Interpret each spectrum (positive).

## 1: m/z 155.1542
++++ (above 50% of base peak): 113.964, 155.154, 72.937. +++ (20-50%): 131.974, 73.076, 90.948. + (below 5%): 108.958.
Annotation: Best ion formula, uncertain: C9H19N2+. The call may need more than this one scan. Much of the strong signal is not assigned to this ion. Elutes at 1.2 min.

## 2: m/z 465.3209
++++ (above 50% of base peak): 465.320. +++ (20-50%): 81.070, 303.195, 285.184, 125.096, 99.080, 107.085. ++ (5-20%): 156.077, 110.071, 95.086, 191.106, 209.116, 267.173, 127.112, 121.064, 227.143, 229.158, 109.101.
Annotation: Tentatively Ecdysone, CC(C(O)CCC(C)(C)O)C1CCC2(O)C3=CC(=O)C4CC(O)C(O)CC4(C)C3CCC12C or a related isomer (C27H44O6, [M+H]+). Confidence 0.58. Elutes at 3.3 min.
Peaks: 81.070 C6H9+; 95.086 C7H11+; 99.080 C6H11O+; 107.085 C8H11+; 109.101 C8H13+; 121.064 C8H9O+; 125.096 C8H13O+; 127.112 C8H15O+; 191.106 C12H15O2+; 209.116 C12H17O3+; 227.143 C16H19O+; 229.158 C16H21O+; 303.195 C19H27O3+ (loss of C8H18O3); 465.320 precursor
Chance of each structure for C27H44O6 [M+H]+: CC(C)(O)CCC(O)C(C)(O)C1CCC2C3=CC(=O)C4CC(O)C(O)CC4(C)C3CCC21C, p=0.14; Ecdysone, CC(C(O)CCC(C)(C)O)C1CCC2(O)C3=CC(=O)C4CC(O)C(O)CC4(C)C3CCC12C, p=0.05; 2-Deoxy-20-hydroxyecdysone, CC(C)(O)CCC(O)C(C)(O)C1CCC2(O)C3=CC(=O)C4CC(O)CCC4(C)C3CCC12C, p=0.03; other, p=0.78

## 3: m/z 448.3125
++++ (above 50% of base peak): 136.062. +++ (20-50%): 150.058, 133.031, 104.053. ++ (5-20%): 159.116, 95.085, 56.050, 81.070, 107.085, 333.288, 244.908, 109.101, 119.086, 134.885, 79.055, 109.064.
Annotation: By mass alone: 159.116 C12H15+, 136.062 C5H6N5+, 119.086 C9H11+, 109.101 C8H13+, 109.064 C7H9O+, 107.085 C8H11+, 95.085 C7H11+, 81.070 C6H9+, 79.055 C6H7+, 56.050 C3H6N+. Possible markers: 136.062 (protonated adenine). No confident formula. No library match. Elutes at 4.1 min.

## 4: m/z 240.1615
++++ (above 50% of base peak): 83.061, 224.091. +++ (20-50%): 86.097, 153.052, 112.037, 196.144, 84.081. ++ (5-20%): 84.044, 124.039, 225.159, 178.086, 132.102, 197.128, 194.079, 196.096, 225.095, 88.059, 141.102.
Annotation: By mass alone: 86.097 C5H12N+. Possible markers: 86.097 (leucine or isoleucine immonium). No confident formula. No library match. Elutes at 0.6 min.

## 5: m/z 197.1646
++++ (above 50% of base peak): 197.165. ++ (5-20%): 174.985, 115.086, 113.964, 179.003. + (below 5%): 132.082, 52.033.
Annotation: Best ion formula, uncertain: C11H21N2O+. Another ion of the same compound would help confirm this. Elutes at 1.3 min.

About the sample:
Organism: Mus musculus
Mass spectrometer: Q Exactive
Sample: treatment: MV; sleep: sleep deprivation; latitude and longitude as deposited: 42.06 N, 87.67 W; strain: C57BL/6N; time: pre sleep deprivation; material: stool; extract: methanol-water (1:1); method: C18 reverse phase, positive mode, Q Exactive
Data set: ONR Primary - Stool
Tags: sleep, GNPS, ONR, Stool, Metabolomics
MassIVE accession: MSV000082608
